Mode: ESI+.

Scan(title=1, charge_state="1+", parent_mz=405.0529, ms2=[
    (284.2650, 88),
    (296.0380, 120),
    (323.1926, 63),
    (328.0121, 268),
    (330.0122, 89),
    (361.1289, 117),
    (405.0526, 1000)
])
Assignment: Best ion formula, uncertain: C24H18ClS2+. This scan alone may not settle the call. RT 653 s.

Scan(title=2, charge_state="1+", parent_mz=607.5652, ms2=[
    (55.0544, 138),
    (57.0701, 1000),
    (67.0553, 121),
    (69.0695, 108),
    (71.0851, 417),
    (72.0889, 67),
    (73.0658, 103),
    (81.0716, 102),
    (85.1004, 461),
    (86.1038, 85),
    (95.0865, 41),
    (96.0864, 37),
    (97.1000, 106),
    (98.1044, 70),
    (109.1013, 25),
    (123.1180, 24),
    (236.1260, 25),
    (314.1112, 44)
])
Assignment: The ion is C39H75O4+. Likely class: Glycerolipids. This scan alone may not settle the call. RT 654 s.
Peak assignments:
  55.0544 C4H7+
  57.0701 C4H9+
  69.0695 C5H9+
  71.0851 C5H11+
  85.1004 C6H13+

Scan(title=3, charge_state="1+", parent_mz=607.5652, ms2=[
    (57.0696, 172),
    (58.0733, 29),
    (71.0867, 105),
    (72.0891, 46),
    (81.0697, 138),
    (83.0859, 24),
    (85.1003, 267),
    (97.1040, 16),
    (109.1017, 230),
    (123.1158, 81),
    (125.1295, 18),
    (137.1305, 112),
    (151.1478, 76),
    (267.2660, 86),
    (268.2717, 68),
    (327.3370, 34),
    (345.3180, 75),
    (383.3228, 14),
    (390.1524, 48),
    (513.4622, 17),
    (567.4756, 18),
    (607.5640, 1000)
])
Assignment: The ion is C39H75O4+. This scan alone may not settle the call. RT 651 s.
Peak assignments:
  57.0696 C4H9+
  81.0697 C6H9+
  83.0859 C6H11+
  85.1003 C6H13+
  109.1017 C8H13+
  123.1158 C9H15+
  151.1478 C11H19+
  607.5640 C39H75O4+ (precursor)

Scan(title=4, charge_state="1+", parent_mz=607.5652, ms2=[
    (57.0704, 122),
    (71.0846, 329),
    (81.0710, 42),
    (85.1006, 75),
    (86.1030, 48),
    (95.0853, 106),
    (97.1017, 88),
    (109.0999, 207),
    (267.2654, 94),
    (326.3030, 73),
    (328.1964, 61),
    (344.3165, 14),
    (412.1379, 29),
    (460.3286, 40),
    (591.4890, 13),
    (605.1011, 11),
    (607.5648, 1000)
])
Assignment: The ion is C39H75O4+. This scan alone may not settle the call. RT 654 s.
Peak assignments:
  57.0704 C4H9+
  71.0846 C5H11+
  85.1006 C6H13+
  95.0853 C7H11+
  97.1017 C7H13+
  607.5648 C39H75O4+ (precursor)

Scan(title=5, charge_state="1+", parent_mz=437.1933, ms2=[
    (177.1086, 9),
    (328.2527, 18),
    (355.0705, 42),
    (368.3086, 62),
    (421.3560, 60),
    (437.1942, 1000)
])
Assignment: Best ion formula, uncertain: C24H30NaO6+. This scan alone may not settle the call. RT 653 s.

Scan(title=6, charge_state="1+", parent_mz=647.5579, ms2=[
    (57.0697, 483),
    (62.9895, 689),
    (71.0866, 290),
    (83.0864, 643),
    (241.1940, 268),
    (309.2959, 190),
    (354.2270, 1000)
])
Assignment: Small ions: 83.0864 C6H11+, 57.0697 C4H9+. RT 650 s.

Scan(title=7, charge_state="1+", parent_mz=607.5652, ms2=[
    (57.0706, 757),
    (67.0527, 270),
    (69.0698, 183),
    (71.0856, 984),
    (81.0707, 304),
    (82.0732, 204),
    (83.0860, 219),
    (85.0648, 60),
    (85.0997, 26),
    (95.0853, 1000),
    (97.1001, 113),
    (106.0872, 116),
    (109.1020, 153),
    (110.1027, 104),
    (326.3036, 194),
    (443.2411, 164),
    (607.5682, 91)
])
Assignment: Likely formula C39H76O5 ([M+H-H2O]+, ion C39H75O4+). RT 657 s.
Peak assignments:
  57.0706 C4H9+
  69.0698 C5H9+
  71.0856 C5H11+
  81.0707 C6H9+
  83.0860 C6H11+
  85.0648 C5H9O+
  95.0853 C7H11+
  109.1020 C8H13+
  607.5682 C39H75O4+ (precursor)

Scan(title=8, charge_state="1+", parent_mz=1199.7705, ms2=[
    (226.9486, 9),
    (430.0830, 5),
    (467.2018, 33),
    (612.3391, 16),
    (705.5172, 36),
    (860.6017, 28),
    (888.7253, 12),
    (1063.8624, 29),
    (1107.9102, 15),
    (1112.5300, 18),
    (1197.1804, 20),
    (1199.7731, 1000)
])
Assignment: Best ion formula, uncertain: C73H108NaO12+. This scan alone may not settle the call. RT 656 s.

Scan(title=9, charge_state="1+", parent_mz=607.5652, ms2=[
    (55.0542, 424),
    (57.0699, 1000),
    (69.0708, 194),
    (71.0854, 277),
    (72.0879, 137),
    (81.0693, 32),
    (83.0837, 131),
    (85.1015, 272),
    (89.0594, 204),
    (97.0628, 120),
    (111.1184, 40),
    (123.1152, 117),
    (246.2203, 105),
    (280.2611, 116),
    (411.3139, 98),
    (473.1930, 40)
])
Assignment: The ion is C39H75O4+. Likely class: Glycerolipids. This scan alone may not settle the call. RT 657 s.
Peak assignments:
  55.0542 C4H7+
  57.0699 C4H9+
  69.0708 C5H9+
  71.0854 C5H11+
  85.1015 C6H13+

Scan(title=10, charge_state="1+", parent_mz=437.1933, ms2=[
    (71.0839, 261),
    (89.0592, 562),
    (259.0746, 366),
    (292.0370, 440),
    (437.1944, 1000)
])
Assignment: Best ion formula, uncertain: C24H30NaO6+. This scan alone may not settle the call. RT 651 s.

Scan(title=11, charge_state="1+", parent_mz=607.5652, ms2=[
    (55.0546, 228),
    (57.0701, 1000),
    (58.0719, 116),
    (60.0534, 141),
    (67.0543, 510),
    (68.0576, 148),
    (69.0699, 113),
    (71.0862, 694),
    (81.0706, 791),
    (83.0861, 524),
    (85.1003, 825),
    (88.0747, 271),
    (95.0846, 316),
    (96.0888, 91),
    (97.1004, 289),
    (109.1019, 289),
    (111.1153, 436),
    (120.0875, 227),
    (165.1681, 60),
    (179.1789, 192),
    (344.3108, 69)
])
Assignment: Likely formula C39H76O5 ([M+H-H2O]+, ion C39H75O4+). RT 651 s.
Peak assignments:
  55.0546 C4H7+
  57.0701 C4H9+
  67.0543 C5H7+
  69.0699 C5H9+
  71.0862 C5H11+
  81.0706 C6H9+
  83.0861 C6H11+
  85.1003 C6H13+
  95.0846 C7H11+
  97.1004 C7H13+
  109.1019 C8H13+
  179.1789 C13H23+

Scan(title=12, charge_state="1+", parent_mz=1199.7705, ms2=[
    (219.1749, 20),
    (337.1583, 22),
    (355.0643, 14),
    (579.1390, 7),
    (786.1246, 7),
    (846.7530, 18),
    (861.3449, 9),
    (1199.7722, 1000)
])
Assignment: [M+Na]+ of C73H108O12, probably Antioxidant 1010, CC(C)(C)c1cc(CCC(=O)OCC(COC(=O)CCc2cc(C(C)(C)C)c(O)c(C(C)(C)C)c2)(COC(=O)CCc2cc(C(C)(C)C)c(O)c(C(C)(C)C)c2)COC(=O)CCc2cc(C(C)(C)C)c(O)c(C(C)(C)C)c2)cc(C(C)(C)C)c1O. This scan alone may not settle the call. RT 655 s.
Peak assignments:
  219.1749 C15H23O+ (*Cc1cc(C(C)(C)C)c(O)c(C(C)(C)C)c1)
  337.1583 C25H21O+
  1199.7722 C73H108NaO12+ (precursor)
Candidates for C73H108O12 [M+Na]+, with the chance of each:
  Antioxidant 1010, CC(C)(C)c1cc(CCC(=O)OCC(COC(=O)CCc2cc(C(C)(C)C)c(O)c(C(C)(C)C)c2)(COC(=O)CCc2cc(C(C)(C)C)c(O)c(C(C)(C)C)c2)COC(=O)CCc2cc(C(C)(C)C)c(O)c(C(C)(C)C)c2)cc(C(C)(C)C)c1O, p=81%
  none of these, p=19%

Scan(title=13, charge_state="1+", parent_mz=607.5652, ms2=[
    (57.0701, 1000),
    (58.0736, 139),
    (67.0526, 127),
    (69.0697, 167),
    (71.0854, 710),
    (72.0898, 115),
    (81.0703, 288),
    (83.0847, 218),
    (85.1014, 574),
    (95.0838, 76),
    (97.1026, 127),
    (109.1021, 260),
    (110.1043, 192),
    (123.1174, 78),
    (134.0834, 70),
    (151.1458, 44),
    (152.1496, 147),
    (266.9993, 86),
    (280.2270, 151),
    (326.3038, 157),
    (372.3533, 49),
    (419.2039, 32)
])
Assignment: The ion is C39H75O4+. Likely class: Glycerolipids. This scan alone may not settle the call. RT 656 s.
Peak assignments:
  57.0701 C4H9+
  69.0697 C5H9+
  71.0854 C5H11+
  81.0703 C6H9+
  83.0847 C6H11+
  85.1014 C6H13+
  109.1021 C8H13+
  123.1174 C9H15+

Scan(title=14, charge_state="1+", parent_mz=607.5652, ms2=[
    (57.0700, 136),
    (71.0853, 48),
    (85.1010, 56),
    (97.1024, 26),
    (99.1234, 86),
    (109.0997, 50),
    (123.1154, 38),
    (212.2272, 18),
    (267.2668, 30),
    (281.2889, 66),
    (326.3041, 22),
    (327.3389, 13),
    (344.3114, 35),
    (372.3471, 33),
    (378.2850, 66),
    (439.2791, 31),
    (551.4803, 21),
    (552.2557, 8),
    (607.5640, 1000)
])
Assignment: Best ion formula, uncertain: C39H75O4+. RT 656 s.

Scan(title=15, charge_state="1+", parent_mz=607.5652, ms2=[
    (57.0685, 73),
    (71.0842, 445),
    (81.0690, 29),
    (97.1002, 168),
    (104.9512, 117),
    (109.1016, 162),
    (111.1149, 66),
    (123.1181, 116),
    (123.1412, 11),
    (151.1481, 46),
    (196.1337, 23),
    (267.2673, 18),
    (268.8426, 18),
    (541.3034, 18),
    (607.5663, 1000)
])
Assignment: The ion is C39H75O4+. RT 652 s.

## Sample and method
Organism or sample type: Tunicata
Acquired on: 6545 Q-TOF LC/MS
Preparation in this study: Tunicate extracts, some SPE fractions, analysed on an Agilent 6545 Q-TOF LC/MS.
Method: Agilent 6545 Q-TOF LC/MS
Material: tunicate
Dataset: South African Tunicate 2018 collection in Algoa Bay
